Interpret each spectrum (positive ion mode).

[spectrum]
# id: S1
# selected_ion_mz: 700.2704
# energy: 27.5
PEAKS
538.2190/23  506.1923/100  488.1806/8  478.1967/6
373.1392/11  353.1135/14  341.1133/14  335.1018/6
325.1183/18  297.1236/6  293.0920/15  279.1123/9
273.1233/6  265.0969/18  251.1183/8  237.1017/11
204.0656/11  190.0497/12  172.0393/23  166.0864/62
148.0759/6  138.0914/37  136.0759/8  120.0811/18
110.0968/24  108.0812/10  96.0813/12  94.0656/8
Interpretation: Best ion formula, uncertain: C34H42N3O13+.
Peak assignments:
  94.0656 = C6H8N+
  96.0813 = C6H10N+
  108.0812 = C7H10N+
  110.0968 = C7H12N+
  120.0811 = C8H10N+
  136.0759 = C8H10NO+
  138.0914 = C8H12NO+
  148.0759 = C9H10NO+
  166.0864 = C9H12NO2+
  172.0393 = C10H6NO2+
  190.0497 = C10H8NO3+
  204.0656 = C11H10NO3+
  251.1183 = C16H15N2O+
  265.0969 = C16H13N2O2+
  273.1233 = C15H17N2O3+
  293.0920 = C17H13N2O3+
  297.1236 = C17H17N2O3+
  325.1183 = C18H17N2O4+
  341.1133 = C18H17N2O5+
  353.1135 = C19H17N2O5+
  506.1923 = C27H28N3O7+
  538.2190 = C28H32N3O8+

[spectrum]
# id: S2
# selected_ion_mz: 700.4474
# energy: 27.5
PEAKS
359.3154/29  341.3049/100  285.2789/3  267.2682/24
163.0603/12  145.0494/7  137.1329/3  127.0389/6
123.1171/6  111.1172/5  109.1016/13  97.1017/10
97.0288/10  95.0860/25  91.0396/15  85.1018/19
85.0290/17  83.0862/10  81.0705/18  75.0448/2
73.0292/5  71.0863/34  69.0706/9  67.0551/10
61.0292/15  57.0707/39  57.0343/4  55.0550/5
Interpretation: Best ion formula, uncertain: C33H66NO14+.
Peak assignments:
  55.0550 = C4H7+
  57.0707 = C4H9+
  61.0292 = C2H5O2+
  67.0551 = C5H7+
  69.0706 = C5H9+
  71.0863 = C5H11+
  73.0292 = C3H5O2+
  81.0705 = C6H9+
  83.0862 = C6H11+
  85.0290 = C4H5O2+
  85.1018 = C6H13+
  91.0396 = C3H7O3+
  95.0860 = C7H11+
  97.0288 = C5H5O2+
  97.1017 = C7H13+
  109.1016 = C8H13+
  111.1172 = C8H15+
  123.1171 = C9H15+
  127.0389 = C6H7O3+
  145.0494 = C6H9O4+
  163.0603 = C6H11O5+
  267.2682 = C18H35O+
  341.3049 = C21H41O3+
  359.3154 = C21H43O4+

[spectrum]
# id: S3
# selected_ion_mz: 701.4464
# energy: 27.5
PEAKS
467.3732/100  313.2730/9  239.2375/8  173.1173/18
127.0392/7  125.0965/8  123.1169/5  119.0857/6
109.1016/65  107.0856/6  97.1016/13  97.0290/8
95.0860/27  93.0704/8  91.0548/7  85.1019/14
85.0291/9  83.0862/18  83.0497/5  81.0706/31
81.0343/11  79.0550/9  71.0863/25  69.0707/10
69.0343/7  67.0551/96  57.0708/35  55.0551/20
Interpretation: Best ion formula, uncertain: C37H65O12+.
Peak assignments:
  55.0551 = C4H7+
  57.0708 = C4H9+
  67.0551 = C5H7+
  69.0343 = C4H5O+
  69.0707 = C5H9+
  71.0863 = C5H11+
  79.0550 = C6H7+
  81.0343 = C5H5O+
  81.0706 = C6H9+
  83.0497 = C5H7O+
  83.0862 = C6H11+
  85.0291 = C4H5O2+
  85.1019 = C6H13+
  91.0548 = C7H7+
  93.0704 = C7H9+
  95.0860 = C7H11+
  97.0290 = C5H5O2+
  97.1016 = C7H13+
  107.0856 = C8H11+
  109.1016 = C8H13+
  119.0857 = C9H11+
  123.1169 = C9H15+
  125.0965 = C8H13O+
  127.0392 = C6H7O3+
  173.1173 = C9H17O3+
  239.2375 = C16H31O+
  467.3732 = C28H51O5+

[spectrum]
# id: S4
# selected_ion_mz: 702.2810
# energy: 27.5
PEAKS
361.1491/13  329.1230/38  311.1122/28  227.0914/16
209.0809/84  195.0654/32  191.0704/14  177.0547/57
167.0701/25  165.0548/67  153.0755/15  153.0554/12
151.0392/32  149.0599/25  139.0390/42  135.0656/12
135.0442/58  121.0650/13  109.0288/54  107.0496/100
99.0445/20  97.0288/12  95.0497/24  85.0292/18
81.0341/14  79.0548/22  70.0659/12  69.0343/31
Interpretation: Best ion formula, uncertain: C28H48NO19+.
Peak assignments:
  69.0343 = C4H5O+
  70.0659 = C4H8N+
  79.0548 = C6H7+
  81.0341 = C5H5O+
  85.0292 = C4H5O2+
  95.0497 = C6H7O+
  97.0288 = C5H5O2+
  99.0445 = C5H7O2+
  107.0496 = C7H7O+
  109.0288 = C6H5O2+
  121.0650 = C8H9O+
  135.0442 = C8H7O2+
  135.0656 = C5H11O4+
  139.0390 = C7H7O3+
  149.0599 = C9H9O2+
  151.0392 = C8H7O3+
  153.0554 = C8H9O3+
  153.0755 = C5H13O5+
  165.0548 = C9H9O3+
  167.0701 = C9H11O3+
  177.0547 = C10H9O3+
  191.0704 = C11H11O3+
  195.0654 = C10H11O4+
  209.0809 = C11H13O4+
  227.0914 = C11H15O5+
  329.1230 = C15H21O8+
  361.1491 = C16H25O9+

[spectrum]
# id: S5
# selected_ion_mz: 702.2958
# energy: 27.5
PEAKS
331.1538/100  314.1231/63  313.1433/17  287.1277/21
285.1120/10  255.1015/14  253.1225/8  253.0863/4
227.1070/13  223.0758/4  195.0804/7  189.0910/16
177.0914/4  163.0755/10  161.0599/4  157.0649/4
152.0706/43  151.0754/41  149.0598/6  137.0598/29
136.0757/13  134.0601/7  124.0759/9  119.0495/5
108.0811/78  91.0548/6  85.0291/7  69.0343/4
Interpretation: Ion formula C32H48NO16+; adduct and structure open. Class: 2-arylbenzofuran flavonoids.
Peak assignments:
  85.0291 = C4H5O2+
  91.0548 = C7H7+
  119.0495 = C8H7O+
  137.0598 = C8H9O2+
  149.0598 = C9H9O2+
  151.0754 = C9H11O2+
  152.0706 = C8H10NO2+
  157.0649 = C11H9O+
  161.0599 = C10H9O2+
  163.0755 = C10H11O2+
  177.0914 = C11H13O2+
  189.0910 = C12H13O2+
  195.0804 = C14H11O+
  223.0758 = C15H11O2+
  227.1070 = C15H15O2+
  253.0863 = C16H13O3+
  253.1225 = C17H17O2+
  255.1015 = C16H15O3+
  285.1120 = C17H17O4+
  287.1277 = C17H19O4+
  313.1433 = C19H21O4+

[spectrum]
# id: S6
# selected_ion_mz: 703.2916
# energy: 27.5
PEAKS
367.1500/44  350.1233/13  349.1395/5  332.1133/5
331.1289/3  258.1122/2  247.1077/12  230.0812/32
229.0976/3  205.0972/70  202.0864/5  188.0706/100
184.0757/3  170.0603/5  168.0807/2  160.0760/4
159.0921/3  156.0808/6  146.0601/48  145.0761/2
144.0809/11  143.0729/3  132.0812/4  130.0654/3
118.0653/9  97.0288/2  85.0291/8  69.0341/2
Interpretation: Tentative formulas, best first: C31H47N2O16+ (score 0.68, explains 96%). The first would be C31H43NO16 as [M+NH4]+. If C31H47N2O16+: peaks explained: 350.1233 C17H20NO7+, 349.1395 C17H21N2O6+, 332.1133 C17H18NO6+, 247.1077 C13H15N2O3+, 230.0812 C13H12NO3+, 205.0972 C11H13N2O2+, 202.0864 C12H12NO2+, 188.0706 C11H10NO2+, 170.0603 C11H8NO+, 156.0808 C11H10N+, 146.0601 C9H8NO+, 144.0809 C10H10N+, 132.0812 C9H10N+, 118.0653 C8H8N+, 85.0291 C4H5O2+. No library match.

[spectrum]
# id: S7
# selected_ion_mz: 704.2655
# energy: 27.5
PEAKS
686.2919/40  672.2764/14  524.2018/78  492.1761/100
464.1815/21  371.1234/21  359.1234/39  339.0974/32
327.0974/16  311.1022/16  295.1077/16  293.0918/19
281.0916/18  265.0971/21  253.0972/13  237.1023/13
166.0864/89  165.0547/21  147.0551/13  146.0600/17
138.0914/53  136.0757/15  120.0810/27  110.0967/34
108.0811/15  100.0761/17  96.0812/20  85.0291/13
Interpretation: By mass alone: 146.0600 C9H8NO+, 138.0914 C8H12NO+, 136.0757 C8H10NO+, 120.0810 C8H10N+, 110.0967 C7H12N+, 108.0811 C7H10N+, 100.0761 C5H10NO+, 96.0812 C6H10N+, 85.0291 C4H5O2+. Commonly read as 120.0810 (phenylalanine immonium), though other structures fit. Tentative formulas, best first: C29H48NNaO15P+ (score 0.09, explains 94%). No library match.

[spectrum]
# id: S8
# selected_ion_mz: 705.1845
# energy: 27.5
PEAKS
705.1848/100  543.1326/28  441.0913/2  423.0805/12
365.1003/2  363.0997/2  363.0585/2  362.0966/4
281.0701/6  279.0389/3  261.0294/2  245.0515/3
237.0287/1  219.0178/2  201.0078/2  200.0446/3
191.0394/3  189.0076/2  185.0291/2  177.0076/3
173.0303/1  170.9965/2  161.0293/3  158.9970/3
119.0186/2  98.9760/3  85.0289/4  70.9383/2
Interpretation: Mass differences fit C6H10O5 to 543.1326. By mass alone: 85.0289 C4H5O2+. Formula: undetermined. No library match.

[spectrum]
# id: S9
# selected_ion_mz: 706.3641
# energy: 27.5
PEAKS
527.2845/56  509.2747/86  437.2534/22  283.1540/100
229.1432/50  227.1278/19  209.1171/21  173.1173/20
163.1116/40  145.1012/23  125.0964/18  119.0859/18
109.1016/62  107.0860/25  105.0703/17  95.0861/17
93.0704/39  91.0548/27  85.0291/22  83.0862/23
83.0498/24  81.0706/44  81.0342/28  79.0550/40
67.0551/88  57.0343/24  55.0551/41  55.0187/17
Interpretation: Ion C33H56NO15+, likely [M+NH4]+ of C33H52O15; structure open.
Peak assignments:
  55.0187 = C3H3O+
  55.0551 = C4H7+
  57.0343 = C3H5O+
  67.0551 = C5H7+
  79.0550 = C6H7+
  81.0342 = C5H5O+
  81.0706 = C6H9+
  83.0498 = C5H7O+
  83.0862 = C6H11+
  85.0291 = C4H5O2+
  91.0548 = C7H7+
  93.0704 = C7H9+
  95.0861 = C7H11+
  105.0703 = C8H9+
  107.0860 = C8H11+
  109.1016 = C8H13+
  119.0859 = C9H11+
  125.0964 = C8H13O+
  145.1012 = C11H13+
  163.1116 = C11H15O+
  173.1173 = C9H17O3+
  209.1171 = C12H17O3+
  227.1278 = C12H19O4+
  229.1432 = C12H21O4+
  283.1540 = C15H23O5+
  437.2534 = C24H37O7+
  509.2747 = C27H41O9+

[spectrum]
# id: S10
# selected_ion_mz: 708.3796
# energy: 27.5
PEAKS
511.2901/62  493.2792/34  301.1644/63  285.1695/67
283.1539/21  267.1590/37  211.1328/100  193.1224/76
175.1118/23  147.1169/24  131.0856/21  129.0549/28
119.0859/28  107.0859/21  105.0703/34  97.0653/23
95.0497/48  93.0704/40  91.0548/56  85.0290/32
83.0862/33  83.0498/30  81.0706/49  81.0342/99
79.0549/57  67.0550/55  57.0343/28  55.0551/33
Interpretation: Ion C33H58NO15+, likely [M+NH4]+ of C33H54O15; structure open.
Peak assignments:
  55.0551 = C4H7+
  57.0343 = C3H5O+
  67.0550 = C5H7+
  79.0549 = C6H7+
  81.0342 = C5H5O+
  81.0706 = C6H9+
  83.0498 = C5H7O+
  83.0862 = C6H11+
  85.0290 = C4H5O2+
  91.0548 = C7H7+
  93.0704 = C7H9+
  95.0497 = C6H7O+
  97.0653 = C6H9O+
  105.0703 = C8H9+
  107.0859 = C8H11+
  119.0859 = C9H11+
  129.0549 = C6H9O3+
  131.0856 = C10H11+
  147.1169 = C11H15+
  175.1118 = C12H15O+
  193.1224 = C12H17O2+
  211.1328 = C12H19O3+
  267.1590 = C15H23O4+
  283.1539 = C15H23O5+
  285.1695 = C15H25O5+
  301.1644 = C15H25O6+
  511.2901 = C27H43O9+

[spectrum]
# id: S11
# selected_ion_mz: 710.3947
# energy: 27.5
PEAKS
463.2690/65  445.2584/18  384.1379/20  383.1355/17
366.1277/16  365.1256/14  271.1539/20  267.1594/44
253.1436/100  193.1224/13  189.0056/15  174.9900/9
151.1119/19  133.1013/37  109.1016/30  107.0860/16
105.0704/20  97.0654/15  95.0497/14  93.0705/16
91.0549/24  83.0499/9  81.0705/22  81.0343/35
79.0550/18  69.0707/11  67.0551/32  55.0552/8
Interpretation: Best ion formula, uncertain: C33H60NO15+.
Peak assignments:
  55.0552 = C4H7+
  67.0551 = C5H7+
  69.0707 = C5H9+
  79.0550 = C6H7+
  81.0343 = C5H5O+
  81.0705 = C6H9+
  83.0499 = C5H7O+
  91.0549 = C7H7+
  93.0705 = C7H9+
  95.0497 = C6H7O+
  97.0654 = C6H9O+
  105.0704 = C8H9+
  107.0860 = C8H11+
  109.1016 = C8H13+
  133.1013 = C10H13+
  151.1119 = C10H15O+
  193.1224 = C12H17O2+
  253.1436 = C14H21O4+
  267.1594 = C15H23O4+
  271.1539 = C14H23O5+
  365.1256 = C21H19NO5+•
  383.1355 = C18H23O9+

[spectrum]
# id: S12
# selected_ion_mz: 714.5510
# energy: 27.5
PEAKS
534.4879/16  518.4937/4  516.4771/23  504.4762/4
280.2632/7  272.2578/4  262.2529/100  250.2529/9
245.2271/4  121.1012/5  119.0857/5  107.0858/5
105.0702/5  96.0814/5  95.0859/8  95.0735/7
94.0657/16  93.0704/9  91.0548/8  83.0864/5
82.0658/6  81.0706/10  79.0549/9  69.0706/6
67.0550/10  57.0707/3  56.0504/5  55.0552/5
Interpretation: Tentatively the lipid HexCer 34:2;O3 (C40H75NO9, [M+H]+).
Peak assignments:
  55.0552 = C4H7+
  56.0504 = C3H6N+
  67.0550 = C5H7+
  69.0706 = C5H9+
  79.0549 = C6H7+
  81.0706 = C6H9+
  82.0658 = C5H8N+
  83.0864 = C6H11+
  91.0548 = C7H7+
  93.0704 = C7H9+
  94.0657 = C6H8N+
  95.0859 = C7H11+
  96.0814 = C6H10N+
  105.0702 = C8H9+
  107.0858 = C8H11+
  119.0857 = C9H11+
  121.1012 = C9H13+
  250.2529 = C17H32N+
  262.2529 = C18H32N+
  518.4937 = C34H64NO2+
  534.4879 = C34H64NO3+

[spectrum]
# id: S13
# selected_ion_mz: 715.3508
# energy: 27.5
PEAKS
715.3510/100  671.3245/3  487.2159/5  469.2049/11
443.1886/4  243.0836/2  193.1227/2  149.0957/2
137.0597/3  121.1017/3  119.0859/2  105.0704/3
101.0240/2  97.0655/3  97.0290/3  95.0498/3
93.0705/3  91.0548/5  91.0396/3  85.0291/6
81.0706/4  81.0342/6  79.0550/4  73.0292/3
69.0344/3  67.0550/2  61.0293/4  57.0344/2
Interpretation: By mass alone: 121.1017 C9H13+, 119.0859 C9H11+, 105.0704 C8H9+, 101.0240 C4H5O3+, 97.0655 C6H9O+, 97.0290 C5H5O2+, 95.0498 C6H7O+, 93.0705 C7H9+, 91.0548 C7H7+, 91.0396 C3H7O3+, 85.0291 C4H5O2+. Commonly read as 91.0548 (benzyl or tropylium), though other structures fit. Formula: undetermined. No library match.

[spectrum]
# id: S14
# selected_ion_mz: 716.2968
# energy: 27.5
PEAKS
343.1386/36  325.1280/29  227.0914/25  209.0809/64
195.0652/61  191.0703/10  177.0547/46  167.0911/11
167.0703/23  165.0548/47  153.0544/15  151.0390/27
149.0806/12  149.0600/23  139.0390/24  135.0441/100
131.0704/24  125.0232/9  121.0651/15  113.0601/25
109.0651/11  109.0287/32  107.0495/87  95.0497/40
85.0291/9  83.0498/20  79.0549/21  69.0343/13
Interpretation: By mass alone: 151.0390 C8H7O3+, 139.0390 C7H7O3+, 131.0704 C6H11O3+, 125.0232 C6H5O3+, 121.0651 C8H9O+, 113.0601 C6H9O2+, 109.0651 C7H9O+, 109.0287 C6H5O2+, 107.0495 C7H7O+, 95.0497 C6H7O+, 85.0291 C4H5O2+, 83.0498 C5H7O+. Formula: undetermined. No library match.

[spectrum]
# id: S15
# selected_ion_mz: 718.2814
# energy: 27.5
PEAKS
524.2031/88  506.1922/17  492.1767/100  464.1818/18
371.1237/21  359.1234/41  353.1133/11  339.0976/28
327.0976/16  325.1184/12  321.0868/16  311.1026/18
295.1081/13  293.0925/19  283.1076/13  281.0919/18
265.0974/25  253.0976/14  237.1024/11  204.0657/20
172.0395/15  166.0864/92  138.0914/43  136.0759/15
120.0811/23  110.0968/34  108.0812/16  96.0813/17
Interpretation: By mass alone: 138.0914 C8H12NO+, 136.0759 C8H10NO+, 120.0811 C8H10N+, 110.0968 C7H12N+, 108.0812 C7H10N+, 96.0813 C6H10N+. Commonly read as 120.0811 (phenylalanine immonium), though other structures fit. Formula: undetermined. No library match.

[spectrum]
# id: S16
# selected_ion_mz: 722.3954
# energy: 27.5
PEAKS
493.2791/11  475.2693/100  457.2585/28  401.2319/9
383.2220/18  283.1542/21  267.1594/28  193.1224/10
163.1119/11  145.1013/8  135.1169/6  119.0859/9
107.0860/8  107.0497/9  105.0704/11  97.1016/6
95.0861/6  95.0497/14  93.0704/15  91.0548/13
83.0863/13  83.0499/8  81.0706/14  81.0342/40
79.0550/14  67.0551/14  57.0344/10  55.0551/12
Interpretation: Best ion formula, uncertain: C34H60NO15+.
Peak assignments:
  55.0551 = C4H7+
  57.0344 = C3H5O+
  67.0551 = C5H7+
  79.0550 = C6H7+
  81.0342 = C5H5O+
  81.0706 = C6H9+
  83.0499 = C5H7O+
  83.0863 = C6H11+
  91.0548 = C7H7+
  93.0704 = C7H9+
  95.0497 = C6H7O+
  95.0861 = C7H11+
  97.1016 = C7H13+
  105.0704 = C8H9+
  107.0497 = C7H7O+
  107.0860 = C8H11+
  119.0859 = C9H11+
  135.1169 = C10H15+
  145.1013 = C11H13+
  163.1119 = C11H15O+
  193.1224 = C12H17O2+
  267.1594 = C15H23O4+
  283.1542 = C15H23O5+
  383.2220 = C24H31O4+

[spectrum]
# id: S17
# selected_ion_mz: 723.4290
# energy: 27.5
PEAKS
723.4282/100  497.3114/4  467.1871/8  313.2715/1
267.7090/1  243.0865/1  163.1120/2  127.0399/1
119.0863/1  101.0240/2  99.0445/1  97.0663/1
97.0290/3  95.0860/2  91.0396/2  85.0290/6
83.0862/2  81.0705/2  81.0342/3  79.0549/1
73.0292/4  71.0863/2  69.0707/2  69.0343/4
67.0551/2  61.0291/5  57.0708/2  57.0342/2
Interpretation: By mass alone: 163.1120 C11H15O+, 119.0863 C9H11+, 101.0240 C4H5O3+, 99.0445 C5H7O2+, 97.0290 C5H5O2+, 95.0860 C7H11+, 91.0396 C3H7O3+, 85.0290 C4H5O2+, 83.0862 C6H11+, 81.0705 C6H9+. Formula: undetermined. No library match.

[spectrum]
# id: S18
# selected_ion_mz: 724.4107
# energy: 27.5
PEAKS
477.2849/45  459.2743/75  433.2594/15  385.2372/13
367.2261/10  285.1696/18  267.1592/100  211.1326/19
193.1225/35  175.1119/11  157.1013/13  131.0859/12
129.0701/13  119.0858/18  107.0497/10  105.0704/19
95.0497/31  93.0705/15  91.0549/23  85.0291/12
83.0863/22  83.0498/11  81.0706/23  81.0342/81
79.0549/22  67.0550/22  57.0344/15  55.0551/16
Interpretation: By mass alone: 157.1013 C12H13+, 131.0859 C10H11+, 129.0701 C10H9+, 119.0858 C9H11+, 107.0497 C7H7O+, 105.0704 C8H9+, 95.0497 C6H7O+, 93.0705 C7H9+, 91.0549 C7H7+, 85.0291 C4H5O2+, 83.0498 C5H7O+. Commonly read as 91.0549 (benzyl or tropylium), though other structures fit. Formula: undetermined. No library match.

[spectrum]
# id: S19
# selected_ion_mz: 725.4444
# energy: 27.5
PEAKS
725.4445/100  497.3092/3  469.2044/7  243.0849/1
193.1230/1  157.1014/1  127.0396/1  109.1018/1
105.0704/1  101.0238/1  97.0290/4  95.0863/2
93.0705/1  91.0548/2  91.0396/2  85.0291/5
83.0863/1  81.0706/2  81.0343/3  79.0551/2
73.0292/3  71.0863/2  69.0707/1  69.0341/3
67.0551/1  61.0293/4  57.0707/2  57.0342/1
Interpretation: By mass alone: 157.1014 C12H13+, 127.0396 C6H7O3+, 109.1018 C8H13+, 105.0704 C8H9+, 101.0238 C4H5O3+, 97.0290 C5H5O2+, 95.0863 C7H11+, 93.0705 C7H9+, 91.0548 C7H7+, 91.0396 C3H7O3+, 85.0291 C4H5O2+, 69.0341 C4H5O+. Commonly read as 91.0548 (benzyl or tropylium), though other structures fit. Formula: undetermined. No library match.

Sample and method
Source given for the study: Hydrangea macrophylla
MS platform: Q Exactive
Dataset: Reference metabolome of Hydrangea macrophylla, several tissues, redundant spectra removed
